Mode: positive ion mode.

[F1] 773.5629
89.0622 | 115
117.0907 | 402 [C6H13O2+]
133.0901 | 104
175.1352 | 207
221.1428 | 95
233.1714 | 170
281.2457 | 114 [C18H33O2+]
419.1842 | 115
689.5110 | 90
693.4759 | 999 [C36H69O12+ (loss of C3H12O2)]
694.4780 | 533
695.4759 | 117
727.3651 | 90
773.5599 | 165 [precursor]
Interpretation: Tentatively CC(O)COC(C)COC(C)COC(C)COC(C)COC(C)COC(C)COC(C)COC(C)COC(C)COC(C)COC(C)COC(C)CO (C39H80O14, [M+H]+). A better scan would help confirm this. Confidence 0.66. It comes off at 5.8 min.
Candidates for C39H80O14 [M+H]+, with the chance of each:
  CC(O)COC(C)COC(C)COC(C)COC(C)COC(C)COC(C)COC(C)COC(C)COC(C)COC(C)COC(C)COC(C)CO 66%
  other 34%

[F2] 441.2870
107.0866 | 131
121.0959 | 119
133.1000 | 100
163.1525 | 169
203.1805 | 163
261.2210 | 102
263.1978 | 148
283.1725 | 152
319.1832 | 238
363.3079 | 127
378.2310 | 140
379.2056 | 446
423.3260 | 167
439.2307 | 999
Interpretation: Best ion formula, uncertain: C24H41O7+. A better scan would help confirm this. Some main peaks are unassigned, so the spectrum may be mixed. It comes off at 5.8 min.

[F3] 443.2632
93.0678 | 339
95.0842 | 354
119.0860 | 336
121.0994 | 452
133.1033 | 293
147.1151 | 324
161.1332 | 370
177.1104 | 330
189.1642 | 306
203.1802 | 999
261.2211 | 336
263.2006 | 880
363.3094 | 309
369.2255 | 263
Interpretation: Composition C23H39O8+; not identified further. A better scan would help confirm this. It comes off at 5.8 min.

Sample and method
Source: Homo sapiens
Instrument: maXis
Study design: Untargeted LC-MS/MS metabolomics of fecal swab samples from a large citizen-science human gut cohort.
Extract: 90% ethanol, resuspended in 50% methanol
Material: feces
Study: AmericanGut3K dataset
Keywords: Fecal
Accession: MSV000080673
